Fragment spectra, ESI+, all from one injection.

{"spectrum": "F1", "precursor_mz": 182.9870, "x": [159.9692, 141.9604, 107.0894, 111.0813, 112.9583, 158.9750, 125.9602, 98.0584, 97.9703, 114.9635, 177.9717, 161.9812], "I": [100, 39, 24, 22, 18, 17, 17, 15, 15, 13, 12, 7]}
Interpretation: Reads as inorganic or metal-containing ion. This scan alone may not settle the call. Observed at 161 s.

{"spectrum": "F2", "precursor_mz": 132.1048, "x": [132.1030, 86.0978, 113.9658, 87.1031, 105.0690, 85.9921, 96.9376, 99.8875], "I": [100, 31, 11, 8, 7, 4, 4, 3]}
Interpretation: Neutral losses: CH2O2 to 86.0978. Observed at 225 s.

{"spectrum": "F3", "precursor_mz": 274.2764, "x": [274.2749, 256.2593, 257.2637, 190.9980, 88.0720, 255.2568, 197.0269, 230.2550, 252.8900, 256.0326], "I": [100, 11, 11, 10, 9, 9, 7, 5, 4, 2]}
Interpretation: Likely formula C16H35NO2 ([M+H]+, ion C16H36NO2+). Observed at 267 s.

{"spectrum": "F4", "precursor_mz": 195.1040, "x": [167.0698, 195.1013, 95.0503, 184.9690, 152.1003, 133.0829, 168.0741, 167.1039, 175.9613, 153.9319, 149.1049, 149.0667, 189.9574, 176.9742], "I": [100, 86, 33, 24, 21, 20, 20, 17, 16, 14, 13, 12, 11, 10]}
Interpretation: Likely formula C11H14O3 ([M+H]+, ion C11H15O3+). Observed at 302 s.

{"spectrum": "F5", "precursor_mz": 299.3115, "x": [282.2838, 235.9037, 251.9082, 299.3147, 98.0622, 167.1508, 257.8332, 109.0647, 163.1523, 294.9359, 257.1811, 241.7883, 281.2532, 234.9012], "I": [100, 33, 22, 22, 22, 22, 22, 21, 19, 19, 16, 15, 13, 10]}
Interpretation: Ion formula probably C18H39N2O+. This scan alone may not settle the call. Observed at 321 s.

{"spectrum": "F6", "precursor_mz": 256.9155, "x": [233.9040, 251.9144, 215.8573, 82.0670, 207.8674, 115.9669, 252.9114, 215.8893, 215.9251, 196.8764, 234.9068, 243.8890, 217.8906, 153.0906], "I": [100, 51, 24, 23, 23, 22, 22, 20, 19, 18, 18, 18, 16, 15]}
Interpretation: Reads as inorganic or metal-containing ion. This scan alone may not settle the call. Observed at 323 s.

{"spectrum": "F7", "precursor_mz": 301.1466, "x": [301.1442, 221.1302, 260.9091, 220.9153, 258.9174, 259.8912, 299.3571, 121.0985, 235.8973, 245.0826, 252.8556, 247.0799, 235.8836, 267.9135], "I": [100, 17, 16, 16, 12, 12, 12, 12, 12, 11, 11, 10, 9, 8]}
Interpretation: Composition C16H22NaO4+; not identified further. This ion alone may not settle the call. Observed at 364 s.

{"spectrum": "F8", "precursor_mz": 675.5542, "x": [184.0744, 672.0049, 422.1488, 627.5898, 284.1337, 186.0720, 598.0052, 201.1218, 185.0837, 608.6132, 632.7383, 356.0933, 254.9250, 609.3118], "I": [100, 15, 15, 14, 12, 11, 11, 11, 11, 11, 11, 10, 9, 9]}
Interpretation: A weak lead: SM 32:1;O2, C37H75N2O6P, [M+H]+. Observed at 382 s.

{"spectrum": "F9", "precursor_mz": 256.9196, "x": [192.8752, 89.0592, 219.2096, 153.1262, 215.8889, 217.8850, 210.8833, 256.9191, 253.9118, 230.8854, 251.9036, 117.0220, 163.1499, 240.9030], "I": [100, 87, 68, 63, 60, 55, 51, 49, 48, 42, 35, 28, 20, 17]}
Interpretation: Unknown. Observed at 443 s.

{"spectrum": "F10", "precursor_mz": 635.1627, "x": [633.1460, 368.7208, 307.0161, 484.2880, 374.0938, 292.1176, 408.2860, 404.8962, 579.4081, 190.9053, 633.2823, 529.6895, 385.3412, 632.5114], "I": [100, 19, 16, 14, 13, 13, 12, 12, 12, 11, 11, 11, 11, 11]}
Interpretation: Ion formula probably C27H32NaO16+. Observed at 472 s.

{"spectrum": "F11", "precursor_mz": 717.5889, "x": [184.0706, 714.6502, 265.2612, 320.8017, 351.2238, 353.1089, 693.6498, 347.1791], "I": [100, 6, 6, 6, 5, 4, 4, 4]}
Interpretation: Ion formula probably C40H82N2O6P+. Observed at 481 s.

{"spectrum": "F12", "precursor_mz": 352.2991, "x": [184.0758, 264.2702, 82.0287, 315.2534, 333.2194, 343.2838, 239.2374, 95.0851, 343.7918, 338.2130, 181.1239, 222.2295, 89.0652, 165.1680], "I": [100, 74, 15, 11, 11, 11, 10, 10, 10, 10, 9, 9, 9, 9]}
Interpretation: Candidate ion formulas, none certain: C20H38N3O2+ 0.24. Observed at 489 s.

{"spectrum": "F13", "precursor_mz": 132.1051, "x": [86.0984, 132.1027, 115.9665], "I": [100, 90, 20], "ann": ["C5H12N+ (CH2O2 lost)", "C6H14NO2+ (precursor)", ""]}
Interpretation: Likely formula C6H13NO2 ([M+H]+, ion C6H14NO2+). Class: Carboxylic acids and derivatives. Observed at 492 s.
Candidates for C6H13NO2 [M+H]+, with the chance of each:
- Isoleucine, CCC(C)C(N)C(=O)O, p=0.13
- Leucine, CC(C)CC(N)C(=O)O, p=0.05
- other, p=0.82

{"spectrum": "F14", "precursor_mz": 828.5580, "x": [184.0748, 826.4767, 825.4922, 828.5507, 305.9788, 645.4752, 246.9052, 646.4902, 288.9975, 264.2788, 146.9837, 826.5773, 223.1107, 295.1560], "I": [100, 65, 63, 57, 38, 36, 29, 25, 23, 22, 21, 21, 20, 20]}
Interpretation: Ion formula probably C48H79NO8P+. Observed at 508 s.

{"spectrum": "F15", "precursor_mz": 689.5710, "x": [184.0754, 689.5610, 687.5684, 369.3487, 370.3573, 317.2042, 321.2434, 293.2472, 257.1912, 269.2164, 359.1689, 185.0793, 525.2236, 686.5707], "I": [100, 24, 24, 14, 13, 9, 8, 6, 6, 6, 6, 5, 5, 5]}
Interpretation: Candidate ion formulas, none certain: C38H77N2O8+ 0.10. Observed at 518 s.

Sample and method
Sample origin: Homo sapiens
Instrument: maXis
Study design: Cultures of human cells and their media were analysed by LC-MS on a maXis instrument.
Preparation in this study: Extraction followed a lab SOP for saliva extraction; LC-MS/MS on a maXis instrument.
Method: maXis
Material: cell culture
Study: Human cell cultures
MassIVE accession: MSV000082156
